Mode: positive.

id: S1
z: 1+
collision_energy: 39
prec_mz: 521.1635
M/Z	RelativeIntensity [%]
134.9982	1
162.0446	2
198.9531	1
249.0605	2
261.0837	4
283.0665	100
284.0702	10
Formula candidates: C24H30N2O9P+ (score 0.17, explains 95%). RT 1.3 min.

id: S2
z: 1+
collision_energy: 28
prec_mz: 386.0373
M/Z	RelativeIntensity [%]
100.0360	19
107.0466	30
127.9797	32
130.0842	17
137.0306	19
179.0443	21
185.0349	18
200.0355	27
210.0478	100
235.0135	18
Formula candidates: C15H11F3N3O4S+ (score 0.26, explains 91%). RT 1.6 min.

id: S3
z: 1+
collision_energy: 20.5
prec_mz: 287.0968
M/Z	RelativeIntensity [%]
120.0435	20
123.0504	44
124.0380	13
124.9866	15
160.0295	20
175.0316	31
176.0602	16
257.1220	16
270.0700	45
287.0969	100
[M+Na]+ of C13H16N2O4; best candidate, uncertain: Phenylacetylglutamine, NC(=O)CCC(NC(=O)Cc1ccccc1)C(=O)O. Class: Carboxylic acids and derivatives. RT 1.5 min.
Structure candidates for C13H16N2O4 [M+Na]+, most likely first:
  Phenylacetylglutamine, NC(=O)CCC(NC(=O)Cc1ccccc1)C(=O)O, p=0.61
  Phenylacetylisoglutamine, NC(=O)C(CCC(=O)O)NC(=O)Cc1ccccc1, p=0.05
  other, p=0.34
Peak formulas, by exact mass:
  120.0435 = C7H6NO+
  123.0504 = C4H8N2NaO+
  124.0380 = C6H6NO2+
  270.0700 = C13H13NNaO4+ loss of NH3
  287.0969 = C13H16N2NaO4+ precursor

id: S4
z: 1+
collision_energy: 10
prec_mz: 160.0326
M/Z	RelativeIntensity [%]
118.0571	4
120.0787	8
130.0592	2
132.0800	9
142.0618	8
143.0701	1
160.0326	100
Not annotated. RT 1.4 min.

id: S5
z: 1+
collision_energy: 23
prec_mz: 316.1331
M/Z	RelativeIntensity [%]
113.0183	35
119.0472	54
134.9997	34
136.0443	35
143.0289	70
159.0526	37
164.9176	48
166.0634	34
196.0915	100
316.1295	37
Best ion formula, uncertain: C12H23NNaO7+. This spectrum alone may not be enough to confirm it. RT 1.5 min.

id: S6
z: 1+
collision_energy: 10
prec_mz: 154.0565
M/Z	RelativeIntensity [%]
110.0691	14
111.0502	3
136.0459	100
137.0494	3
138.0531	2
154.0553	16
Best ion formula, uncertain: C4H9N3NaO2+. RT 1.3 min.
Structure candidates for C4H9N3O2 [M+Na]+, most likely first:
  Creatine, CN(CC(=O)O)C(=N)N, p=0.38
  triazinane-4-carboxylic acid, O=C(O)C1CCNNN1, p=0.03
  other, p=0.59
Peak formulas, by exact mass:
  136.0459 = C4H7N3NaO+ loss of H2O
  154.0553 = C4H9N3NaO2+ precursor

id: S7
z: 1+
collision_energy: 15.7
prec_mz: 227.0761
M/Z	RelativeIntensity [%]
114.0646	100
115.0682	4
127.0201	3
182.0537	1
Best ion formula, uncertain: C11H12N2NaO2+. Another ion of the same compound would help confirm this. RT 1.4 min.

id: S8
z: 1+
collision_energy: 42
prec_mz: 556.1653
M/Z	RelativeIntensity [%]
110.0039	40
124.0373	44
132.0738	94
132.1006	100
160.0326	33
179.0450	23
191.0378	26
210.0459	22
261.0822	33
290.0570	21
By mass alone: 132.1006 C6H14NO2+. RT 1.6 min.

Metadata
Organism: Homo sapiens
MS platform: Agilent 6550 QTOF
Sample metadata: material: follicular fluid; method: RPLC positive mode; fertility status: Control; sample source: Follicular fluid
Study: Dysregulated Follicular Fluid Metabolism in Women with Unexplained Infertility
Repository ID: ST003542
